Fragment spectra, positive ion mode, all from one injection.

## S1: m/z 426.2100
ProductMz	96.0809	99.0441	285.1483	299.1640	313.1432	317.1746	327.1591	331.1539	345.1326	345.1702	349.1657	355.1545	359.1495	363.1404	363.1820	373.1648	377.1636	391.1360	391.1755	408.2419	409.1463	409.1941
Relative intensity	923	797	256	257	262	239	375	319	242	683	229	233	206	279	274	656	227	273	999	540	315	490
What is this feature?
Fragments with one fitting formula: 99.0441 C5H7O2+, 96.0809 C6H10N+. Retention time: 367 s.

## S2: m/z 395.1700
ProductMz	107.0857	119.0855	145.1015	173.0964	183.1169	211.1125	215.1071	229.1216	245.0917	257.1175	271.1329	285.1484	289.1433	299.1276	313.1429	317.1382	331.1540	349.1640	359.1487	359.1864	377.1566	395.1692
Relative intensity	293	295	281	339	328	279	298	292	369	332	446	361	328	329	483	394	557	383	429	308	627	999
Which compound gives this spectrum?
Likely formula C20H26O8 ([M+H]+, ion C20H27O8+). Retention time: 367 s.
Assigned peaks: 107.0857 = C8H11+ | 119.0855 = C9H11+ | 145.1015 = C11H13+ | 173.0964 = C12H13O+ | 183.1169 = C14H15+ | 211.1125 = C15H15O+ | 215.1071 = C14H15O2+ | 229.1216 = C15H17O2+ | 257.1175 = C16H17O3+ | 271.1329 = C17H19O3+ | 285.1484 = C18H21O3+ | 289.1433 = C17H21O4+ | 299.1276 = C18H19O4+ | 313.1429 = C19H21O4+ | 317.1382 = C18H21O5+ | 331.1540 = C19H23O5+ | 349.1640 = C19H25O6+ | 359.1487 = C20H23O6+ | 395.1692 = precursor

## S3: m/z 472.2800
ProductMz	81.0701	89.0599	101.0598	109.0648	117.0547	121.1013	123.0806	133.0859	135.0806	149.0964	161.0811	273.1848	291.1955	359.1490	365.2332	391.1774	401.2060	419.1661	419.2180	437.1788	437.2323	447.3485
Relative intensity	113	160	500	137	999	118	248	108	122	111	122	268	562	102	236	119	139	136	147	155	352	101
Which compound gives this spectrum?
Candidate ion formulas, none certain: C22H44NNaO6P+ (77% of fragment height). Fragments with one fitting formula: 161.0811 C7H13O4+, 149.0964 C10H13O+, 135.0806 C9H11O+, 133.0859 C6H13O3+, 123.0806 C8H11O+, 121.1013 C9H13+, 117.0547 C5H9O3+, 109.0648 C7H9O+, 101.0598 C5H9O2+, 89.0599 C4H9O2+, 81.0701 C6H9+. Often a marker: 89.0599 (polyethylene glycol unit); isomers are possible. Retention time: 368 s.

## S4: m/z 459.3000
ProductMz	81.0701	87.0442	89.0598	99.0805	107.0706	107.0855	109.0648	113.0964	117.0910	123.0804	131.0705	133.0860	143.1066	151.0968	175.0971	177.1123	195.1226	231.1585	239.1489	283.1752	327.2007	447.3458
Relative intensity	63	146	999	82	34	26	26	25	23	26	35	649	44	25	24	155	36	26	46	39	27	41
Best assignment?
Fragments with one fitting formula: 133.0860 C6H13O3+, 99.0805 C6H11O+, 89.0598 C4H9O2+, 87.0442 C4H7O2+, 81.0701 C6H9+. Often a marker: 133.0860 (polyethylene glycol unit), 89.0598 (polyethylene glycol unit); isomers are possible. Retention time: 368 s.

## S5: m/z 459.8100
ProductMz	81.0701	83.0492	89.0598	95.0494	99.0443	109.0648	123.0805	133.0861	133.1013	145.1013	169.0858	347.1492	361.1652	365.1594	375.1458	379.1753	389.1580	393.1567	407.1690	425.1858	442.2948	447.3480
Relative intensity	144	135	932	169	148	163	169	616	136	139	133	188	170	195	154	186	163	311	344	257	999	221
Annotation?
Fragments with one fitting formula: 145.1013 C11H13+, 133.1013 C10H13+, 133.0861 C6H13O3+, 123.0805 C8H11O+, 109.0648 C7H9O+, 99.0443 C5H7O2+, 95.0494 C6H7O+, 89.0598 C4H9O2+, 83.0492 C5H7O+, 81.0701 C6H9+. Often a marker: 133.0861 (polyethylene glycol unit), 89.0598 (polyethylene glycol unit); isomers are possible. Retention time: 369 s.

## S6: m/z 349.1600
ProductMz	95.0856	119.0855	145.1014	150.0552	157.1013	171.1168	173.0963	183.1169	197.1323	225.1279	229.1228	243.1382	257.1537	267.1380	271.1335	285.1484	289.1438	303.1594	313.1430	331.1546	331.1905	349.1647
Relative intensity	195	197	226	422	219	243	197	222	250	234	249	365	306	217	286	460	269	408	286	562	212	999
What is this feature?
Likely calcium adduct ion: CaC14H31NO4S+. Retention time: 370 s.

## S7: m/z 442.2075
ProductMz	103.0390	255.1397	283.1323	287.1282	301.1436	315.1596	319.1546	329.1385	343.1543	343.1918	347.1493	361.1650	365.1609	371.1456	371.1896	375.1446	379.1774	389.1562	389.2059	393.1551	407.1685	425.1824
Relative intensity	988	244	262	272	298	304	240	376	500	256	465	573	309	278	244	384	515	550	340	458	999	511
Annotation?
Composition C21H32NO9+; not identified further. Retention time: 371 s.
Assigned peaks: 103.0390 = C4H7O3+ | 283.1323 = C18H19O3+ | 301.1436 = C18H21O4+ | 315.1596 = C19H23O4+ | 319.1546 = C18H23O5+ | 329.1385 = C19H21O5+ | 343.1543 = C20H23O5+ | 347.1493 = C19H23O6+ | 361.1650 = C20H25O6+ | 365.1609 = C19H25O7+ | 375.1446 = C20H23O7+ | 389.2059 = C18H31NO8+• | 393.1551 = C20H25O8+ | 425.1824 = C21H29O9+

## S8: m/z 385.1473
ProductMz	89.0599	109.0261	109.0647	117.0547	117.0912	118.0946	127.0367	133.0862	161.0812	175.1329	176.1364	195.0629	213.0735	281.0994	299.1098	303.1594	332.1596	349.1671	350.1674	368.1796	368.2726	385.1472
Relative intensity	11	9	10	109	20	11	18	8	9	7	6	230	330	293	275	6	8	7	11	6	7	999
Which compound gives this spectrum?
Tentatively CC(O)CC(=O)OC(C)CC(=O)OC(C)CC(=O)OC(C)CC(=O)O (C16H26O9, [M+Na]+). Retention time: 372 s.
Ranked candidates for C16H26O9 [M+Na]+: CC(O)CC(=O)OC(C)CC(=O)OC(C)CC(=O)OC(C)CC(=O)O 56% | other 44%
Assigned peaks: 117.0547 = C5H9O3+ | 117.0912 = C6H13O2+ | 127.0367 = C4H8NaO3+ | 195.0629 = C8H12NaO4+ | 213.0735 = C8H14NaO5+ | 281.0994 = C12H18NaO6+ | 299.1098 = C12H20NaO7+ | 385.1472 = precursor

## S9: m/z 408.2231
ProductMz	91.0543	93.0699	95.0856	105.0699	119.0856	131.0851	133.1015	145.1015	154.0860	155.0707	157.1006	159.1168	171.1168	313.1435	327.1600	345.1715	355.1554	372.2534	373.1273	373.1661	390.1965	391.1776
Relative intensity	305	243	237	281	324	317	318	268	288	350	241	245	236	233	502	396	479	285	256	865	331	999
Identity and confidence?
Fragments with one fitting formula: 171.1168 C13H15+, 159.1168 C12H15+, 155.0707 C8H11O3+, 154.0860 C8H12NO2+, 145.1015 C11H13+, 133.1015 C10H13+, 131.0851 C10H11+, 119.0856 C9H11+, 105.0699 C8H9+, 95.0856 C7H11+, 93.0699 C7H9+, 91.0543 C7H7+. Often a marker: 91.0543 (benzyl or tropylium); isomers are possible. Retention time: 372 s.

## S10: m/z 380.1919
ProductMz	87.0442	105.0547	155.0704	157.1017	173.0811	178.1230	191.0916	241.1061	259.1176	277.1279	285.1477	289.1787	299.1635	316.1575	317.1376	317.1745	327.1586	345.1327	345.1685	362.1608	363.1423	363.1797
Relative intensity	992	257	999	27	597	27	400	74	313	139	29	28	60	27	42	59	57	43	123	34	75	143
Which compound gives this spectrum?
Likely CC(O)CC(=O)OC(C)CC(=O)OC(C)CC(=O)OC(C)CC(=O)O (C16H26O9, [M+NH4]+). Retention time: 373 s.
Ranked candidates for C16H26O9 [M+NH4]+: CC(O)CC(=O)OC(C)CC(=O)OC(C)CC(=O)OC(C)CC(=O)O 70% | other 30%
Assigned peaks: 87.0442 = C4H7O2+ | 105.0547 = C4H9O3+ | 155.0704 = C8H11O3+ | 173.0811 = C8H13O4+ | 191.0916 = C8H15O5+ | 259.1176 = C12H19O6+ | 277.1279 = C12H21O7+

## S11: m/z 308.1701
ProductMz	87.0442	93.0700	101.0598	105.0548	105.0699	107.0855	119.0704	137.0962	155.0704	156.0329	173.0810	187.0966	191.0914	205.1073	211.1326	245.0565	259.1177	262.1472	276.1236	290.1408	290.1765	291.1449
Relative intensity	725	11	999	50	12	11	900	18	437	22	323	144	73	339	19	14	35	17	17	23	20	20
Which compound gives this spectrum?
Tentatively COC(=O)CC(C)OC(=O)CC(C)OC(=O)CC(C)O (C13H22O7, [M+NH4]+). Retention time: 373 s.
Ranked candidates for C13H22O7 [M+NH4]+: COC(=O)CC(C)OC(=O)CC(C)OC(=O)CC(C)O 51% | other 49%
Assigned peaks: 87.0442 = C4H7O2+ | 101.0598 = C5H9O2+ | 105.0548 = C4H9O3+ | 119.0704 = C5H11O3+ | 155.0704 = C8H11O3+ | 173.0810 = C8H13O4+ | 187.0966 = C9H15O4+ | 191.0914 = C8H15O5+ | 205.1073 = C9H17O5+

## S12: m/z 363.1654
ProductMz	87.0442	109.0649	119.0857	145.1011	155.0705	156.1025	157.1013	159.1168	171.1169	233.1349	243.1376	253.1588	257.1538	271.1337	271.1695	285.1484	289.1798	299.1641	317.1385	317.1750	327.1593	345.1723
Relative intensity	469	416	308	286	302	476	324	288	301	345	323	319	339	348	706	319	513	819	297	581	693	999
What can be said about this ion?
Tentative composition C16H27O9+. This scan alone may not settle the call. Much of the strong signal is not assigned to this ion. Retention time: 374 s.

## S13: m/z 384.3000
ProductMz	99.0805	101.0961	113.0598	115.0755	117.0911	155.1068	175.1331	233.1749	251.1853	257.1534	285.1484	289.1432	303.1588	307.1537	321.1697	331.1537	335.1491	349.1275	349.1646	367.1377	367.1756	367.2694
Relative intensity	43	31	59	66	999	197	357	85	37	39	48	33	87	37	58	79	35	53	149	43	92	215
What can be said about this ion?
Fragments with one fitting formula: 155.1068 C9H15O2+, 117.0911 C6H13O2+, 115.0755 C6H11O2+, 113.0598 C6H9O2+. Retention time: 374 s.

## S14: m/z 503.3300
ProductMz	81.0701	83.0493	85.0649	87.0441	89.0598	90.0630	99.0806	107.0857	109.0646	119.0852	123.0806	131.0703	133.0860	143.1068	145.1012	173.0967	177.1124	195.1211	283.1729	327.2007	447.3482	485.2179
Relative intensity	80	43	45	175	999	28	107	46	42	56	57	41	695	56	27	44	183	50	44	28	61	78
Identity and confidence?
Fragments with one fitting formula: 143.1068 C8H15O2+, 133.0860 C6H13O3+, 123.0806 C8H11O+, 119.0852 C9H11+, 99.0806 C6H11O+, 89.0598 C4H9O2+, 87.0441 C4H7O2+, 81.0701 C6H9+. Often a marker: 133.0860 (polyethylene glycol unit), 89.0598 (polyethylene glycol unit); isomers are possible. Retention time: 377 s.

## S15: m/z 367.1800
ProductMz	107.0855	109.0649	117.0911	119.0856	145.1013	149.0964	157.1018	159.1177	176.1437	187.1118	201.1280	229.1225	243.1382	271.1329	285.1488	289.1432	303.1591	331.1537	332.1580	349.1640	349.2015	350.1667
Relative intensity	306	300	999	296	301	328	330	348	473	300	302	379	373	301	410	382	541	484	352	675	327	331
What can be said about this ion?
Fragments with one fitting formula: 157.1018 C12H13+, 149.0964 C10H13O+, 145.1013 C11H13+, 119.0856 C9H11+, 117.0911 C6H13O2+, 109.0649 C7H9O+, 107.0855 C8H11+. Retention time: 381 s.

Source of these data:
Source given for the study: environmental samples
Mass spectrometer: Q Exactive
Preparation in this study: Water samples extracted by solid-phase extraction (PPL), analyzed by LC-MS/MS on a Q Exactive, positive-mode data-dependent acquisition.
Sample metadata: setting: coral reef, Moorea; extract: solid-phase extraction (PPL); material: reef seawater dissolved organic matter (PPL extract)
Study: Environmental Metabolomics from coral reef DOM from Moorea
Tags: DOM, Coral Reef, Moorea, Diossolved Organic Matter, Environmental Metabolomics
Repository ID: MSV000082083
